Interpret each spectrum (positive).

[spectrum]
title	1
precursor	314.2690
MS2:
1. 81.073 (Intensität 71)
2. 88.113 (Intensität 73)
3. 91.055 (Intensität 81) [C7H7+]
4. 92.056 (Intensität 74)
5. 95.087 (Intensität 92)
6. 121.102 (Intensität 101) [C9H13+]
7. 123.114 (Intensität 69)
8. 135.082 (Intensität 89)
9. 145.105 (Intensität 74)
10. 149.022 (Intensität 116)
11. 149.095 (Intensität 77) [C10H13O+]
12. 150.027 (Intensität 92)
13. 243.209 (Intensität 161) [C18H27+]
14. 261.223 (Intensität 310)
15. 279.232 (Intensität 1000) [C18H31O2+]
16. 281.055 (Intensität 86)
17. 297.205 (Intensität 107)
18. 297.240 (Intensität 931) [C18H33O3+]
-> Ion C18H36NO3+, likely [M+NH4]+ of C18H32O3; structure open. Elutes at 7.6 min.

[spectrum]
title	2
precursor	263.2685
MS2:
1. 86.097 (Intensität 115) [C5H12N+]
2. 104.993 (Intensität 27)
3. 132.138 (Intensität 1000) [C7H18NO+]
4. 143.056 (Intensität 34)
5. 146.150 (Intensität 23)
6. 203.074 (Intensität 22)
7. 203.113 (Intensität 43)
8. 263.268 (Intensität 259) [C14H35N2O2+ precursor]
-> Ion formula probably C14H35N2O2+. Another ion of the same compound would help confirm this. Elutes at 7.7 min.

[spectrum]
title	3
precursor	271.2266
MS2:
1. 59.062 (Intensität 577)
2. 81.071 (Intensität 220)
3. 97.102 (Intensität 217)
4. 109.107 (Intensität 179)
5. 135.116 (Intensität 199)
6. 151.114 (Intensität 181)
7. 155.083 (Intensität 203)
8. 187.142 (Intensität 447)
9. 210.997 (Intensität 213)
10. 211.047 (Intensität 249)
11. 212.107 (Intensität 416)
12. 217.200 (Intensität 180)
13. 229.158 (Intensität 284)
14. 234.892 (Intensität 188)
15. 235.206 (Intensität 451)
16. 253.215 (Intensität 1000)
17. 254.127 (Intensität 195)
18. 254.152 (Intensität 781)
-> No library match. Formula: undetermined. Precursor loses H2O to 253.215, 2 H2O to 235.206. Small ions: 97.102 C7H13+, 81.071 C6H9+. Elutes at 18.3 min.

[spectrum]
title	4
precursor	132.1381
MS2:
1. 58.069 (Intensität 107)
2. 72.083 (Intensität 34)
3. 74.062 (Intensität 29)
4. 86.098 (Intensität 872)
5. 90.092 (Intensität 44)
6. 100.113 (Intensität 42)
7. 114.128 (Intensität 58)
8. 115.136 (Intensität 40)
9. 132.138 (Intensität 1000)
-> Composition C7H18NO+; not identified further. A better scan would help confirm this. Elutes at 7.7 min.

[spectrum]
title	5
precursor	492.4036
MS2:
1. 88.113 (Intensität 21)
2. 102.129 (Intensität 1000)
3. 149.024 (Intensität 34)
4. 251.046 (Intensität 101)
5. 307.105 (Intensität 79)
6. 307.123 (Intensität 26)
7. 325.218 (Intensität 24)
8. 363.170 (Intensität 209)
9. 391.281 (Intensität 69) [C24H39O4+]
10. 419.232 (Intensität 199)
11. 475.297 (Intensität 350)
12. 492.400 (Intensität 609) [C30H54NO4+ precursor]
-> Ion formula probably C30H54NO4+. This spectrum alone may not be enough to confirm it. Elutes at 7.7 min.

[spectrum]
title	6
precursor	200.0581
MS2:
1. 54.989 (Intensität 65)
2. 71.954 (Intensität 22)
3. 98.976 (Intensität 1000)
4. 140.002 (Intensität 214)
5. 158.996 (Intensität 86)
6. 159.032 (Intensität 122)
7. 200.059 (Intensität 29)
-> Reads as calcium adduct ion (CaC7H14NO3+). Elutes at 18.0 min.

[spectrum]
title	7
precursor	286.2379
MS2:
1. 79.057 (Intensität 41)
2. 81.068 (Intensität 38)
3. 88.114 (Intensität 61)
4. 119.089 (Intensität 43)
5. 121.100 (Intensität 51) [C9H13+]
6. 135.079 (Intensität 50) [C9H11O+]
7. 135.114 (Intensität 47)
8. 141.122 (Intensität 36)
9. 149.136 (Intensität 41)
10. 155.140 (Intensität 77)
11. 215.180 (Intensität 77) [C16H23+]
12. 223.204 (Intensität 52) [C15H27O+]
13. 233.189 (Intensität 115) [C16H25O+]
14. 251.167 (Intensität 46)
15. 251.199 (Intensität 629) [C16H27O2+]
16. 269.209 (Intensität 1000) [C16H29O3+]
17. 269.242 (Intensität 83)
18. 286.238 (Intensität 316) [C16H32NO3+ precursor]
-> Ion formula probably C16H32NO3+. Elutes at 17.9 min.

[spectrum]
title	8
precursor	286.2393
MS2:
1. 59.064 (Intensität 94)
2. 88.112 (Intensität 64) [C5H14N+]
3. 93.071 (Intensität 40) [C7H9+]
4. 95.087 (Intensität 45)
5. 121.100 (Intensität 42) [C9H13+]
6. 141.124 (Intensität 42)
7. 155.141 (Intensität 46) [C10H19O+]
8. 205.195 (Intensität 46) [C15H25+]
9. 215.175 (Intensität 55)
10. 233.186 (Intensität 131)
11. 233.229 (Intensität 50)
12. 251.165 (Intensität 43)
13. 251.200 (Intensität 673) [C16H27O2+]
14. 269.136 (Intensität 36)
15. 269.179 (Intensität 68)
16. 269.208 (Intensität 1000) [C16H29O3+]
17. 269.244 (Intensität 55)
18. 286.236 (Intensität 493) [C16H32NO3+ precursor]
-> Ion formula probably C16H32NO3+. Elutes at 7.7 min.

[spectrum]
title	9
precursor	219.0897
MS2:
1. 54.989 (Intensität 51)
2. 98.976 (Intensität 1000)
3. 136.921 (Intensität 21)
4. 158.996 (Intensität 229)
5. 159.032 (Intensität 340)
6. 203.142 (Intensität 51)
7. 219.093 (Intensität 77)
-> Reads as metal adduct ion. Elutes at 18.0 min.

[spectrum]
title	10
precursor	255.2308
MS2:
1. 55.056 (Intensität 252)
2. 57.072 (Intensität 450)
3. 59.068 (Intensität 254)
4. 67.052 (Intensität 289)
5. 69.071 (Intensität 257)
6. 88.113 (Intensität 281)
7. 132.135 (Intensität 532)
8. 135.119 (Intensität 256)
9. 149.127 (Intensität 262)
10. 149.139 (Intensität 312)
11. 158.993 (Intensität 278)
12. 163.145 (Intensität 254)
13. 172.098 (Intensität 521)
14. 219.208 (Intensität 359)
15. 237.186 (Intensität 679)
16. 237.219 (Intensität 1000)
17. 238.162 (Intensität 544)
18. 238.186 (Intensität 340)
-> Composition C16H31O2+; not identified further. Elutes at 17.9 min.

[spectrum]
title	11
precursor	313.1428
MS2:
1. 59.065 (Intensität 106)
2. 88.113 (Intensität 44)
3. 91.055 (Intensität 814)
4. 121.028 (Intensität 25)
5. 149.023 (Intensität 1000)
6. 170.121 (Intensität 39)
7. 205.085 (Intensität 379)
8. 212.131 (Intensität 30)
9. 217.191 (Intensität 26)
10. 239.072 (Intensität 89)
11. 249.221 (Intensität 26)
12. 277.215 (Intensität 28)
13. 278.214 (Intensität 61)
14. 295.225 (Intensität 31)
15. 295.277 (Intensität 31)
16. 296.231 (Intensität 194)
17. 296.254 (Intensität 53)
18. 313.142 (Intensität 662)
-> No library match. Ranked ion formulas (unconfirmed): C19H21O4+ (49% of fragment height). The first would be C19H20O4 as [M+H]+. If C19H21O4+: main product ions: 205.085 C12H13O3+, 149.023 C8H5O3+, 91.055 C7H7+. Elutes at 17.9 min.

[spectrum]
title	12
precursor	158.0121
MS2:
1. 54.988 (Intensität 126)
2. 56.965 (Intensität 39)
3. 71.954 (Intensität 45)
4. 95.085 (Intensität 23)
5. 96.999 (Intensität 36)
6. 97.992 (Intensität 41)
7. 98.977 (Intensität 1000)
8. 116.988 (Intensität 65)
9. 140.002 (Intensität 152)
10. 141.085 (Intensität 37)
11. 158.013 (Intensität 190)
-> Reads as inorganic or metal-containing ion. Elutes at 18.0 min.

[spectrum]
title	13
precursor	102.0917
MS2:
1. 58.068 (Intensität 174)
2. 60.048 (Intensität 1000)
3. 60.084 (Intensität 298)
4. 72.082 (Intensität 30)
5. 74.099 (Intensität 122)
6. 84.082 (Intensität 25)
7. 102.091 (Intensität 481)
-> Ion formula probably C5H12NO+. Elutes at 17.9 min.

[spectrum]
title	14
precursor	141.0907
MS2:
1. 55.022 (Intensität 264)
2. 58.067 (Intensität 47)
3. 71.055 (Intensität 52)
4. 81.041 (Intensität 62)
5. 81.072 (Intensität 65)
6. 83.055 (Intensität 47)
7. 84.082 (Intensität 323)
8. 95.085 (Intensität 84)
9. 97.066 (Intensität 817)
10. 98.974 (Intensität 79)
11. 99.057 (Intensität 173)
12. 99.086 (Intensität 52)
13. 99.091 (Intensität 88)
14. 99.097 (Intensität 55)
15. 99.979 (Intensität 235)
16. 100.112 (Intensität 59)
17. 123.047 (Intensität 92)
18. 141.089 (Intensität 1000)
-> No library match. Formula: undetermined. Precursor loses CH2O2 to 95.085. Small ions: 99.091 C5H11N2+, 97.066 C6H9O+. Elutes at 18.2 min.

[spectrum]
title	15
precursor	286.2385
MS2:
1. 59.062 (Intensität 83)
2. 81.072 (Intensität 36)
3. 88.113 (Intensität 43)
4. 95.089 (Intensität 45)
5. 121.101 (Intensität 31)
6. 131.086 (Intensität 34)
7. 135.118 (Intensität 32)
8. 141.126 (Intensität 54) [C9H17O+]
9. 155.142 (Intensität 55) [C10H19O+]
10. 159.116 (Intensität 34)
11. 205.197 (Intensität 30)
12. 215.175 (Intensität 70)
13. 223.202 (Intensität 50)
14. 233.190 (Intensität 125) [C16H25O+]
15. 251.200 (Intensität 570) [C16H27O2+]
16. 269.210 (Intensität 1000) [C16H29O3+]
17. 269.244 (Intensität 54)
18. 286.237 (Intensität 365) [C16H32NO3+ precursor]
-> Ion formula probably C16H32NO3+. Elutes at 18.3 min.

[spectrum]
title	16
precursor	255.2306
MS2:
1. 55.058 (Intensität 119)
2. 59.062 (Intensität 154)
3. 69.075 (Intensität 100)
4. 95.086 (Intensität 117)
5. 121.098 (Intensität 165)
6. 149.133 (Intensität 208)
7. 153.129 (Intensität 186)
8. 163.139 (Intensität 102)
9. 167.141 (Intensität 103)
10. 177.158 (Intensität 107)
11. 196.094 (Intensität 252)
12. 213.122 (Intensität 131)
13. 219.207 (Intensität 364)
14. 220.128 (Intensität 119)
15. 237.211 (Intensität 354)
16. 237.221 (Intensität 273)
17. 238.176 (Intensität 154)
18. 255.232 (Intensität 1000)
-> Ion formula probably C16H31O2+. Elutes at 7.8 min.

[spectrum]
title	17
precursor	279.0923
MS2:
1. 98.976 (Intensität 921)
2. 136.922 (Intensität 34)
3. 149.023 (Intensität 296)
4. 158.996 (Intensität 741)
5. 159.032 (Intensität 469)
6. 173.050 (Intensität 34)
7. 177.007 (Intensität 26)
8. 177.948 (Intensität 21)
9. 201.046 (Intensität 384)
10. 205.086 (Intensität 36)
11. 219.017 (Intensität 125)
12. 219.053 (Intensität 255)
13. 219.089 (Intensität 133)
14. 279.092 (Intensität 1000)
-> Composition C18H16OP+; not identified further. Much of the strong signal is not assigned to this ion. Elutes at 18.1 min.

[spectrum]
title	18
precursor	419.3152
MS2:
1. 57.072 (Intensität 75)
2. 59.059 (Intensität 18)
3. 59.065 (Intensität 25)
4. 71.088 (Intensität 146)
5. 85.102 (Intensität 114) [C6H13+]
6. 88.111 (Intensität 64)
7. 89.117 (Intensität 20)
8. 127.146 (Intensität 146)
9. 149.023 (Intensität 829) [C8H5O3+]
10. 167.035 (Intensität 30)
11. 275.165 (Intensität 268) [C17H23O3+]
12. 293.172 (Intensität 171) [C17H25O4+]
13. 298.982 (Intensität 40)
14. 314.937 (Intensität 41)
15. 334.207 (Intensität 21)
16. 384.298 (Intensität 106)
17. 402.294 (Intensität 46)
18. 419.314 (Intensität 1000) [C26H43O4+ precursor]
-> Ion formula probably C26H43O4+. Another ion of the same compound would help confirm this. Elutes at 7.9 min.

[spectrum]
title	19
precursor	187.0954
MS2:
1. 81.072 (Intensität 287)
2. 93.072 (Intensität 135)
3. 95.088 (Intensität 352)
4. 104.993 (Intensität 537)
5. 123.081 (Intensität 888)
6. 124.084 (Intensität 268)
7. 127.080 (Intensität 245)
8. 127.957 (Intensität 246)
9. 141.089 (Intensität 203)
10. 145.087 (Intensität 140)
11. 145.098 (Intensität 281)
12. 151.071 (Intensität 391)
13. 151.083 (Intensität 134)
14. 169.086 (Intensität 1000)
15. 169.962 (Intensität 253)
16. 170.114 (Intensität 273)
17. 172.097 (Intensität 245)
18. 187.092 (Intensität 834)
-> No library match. Formula: undetermined. Precursor loses H2O to 169.086, CH2O2 to 141.089. Small ions: 123.081 C8H11O+. Elutes at 18.2 min.

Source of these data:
This injection: material: standard lipid mix; run type: standard
Data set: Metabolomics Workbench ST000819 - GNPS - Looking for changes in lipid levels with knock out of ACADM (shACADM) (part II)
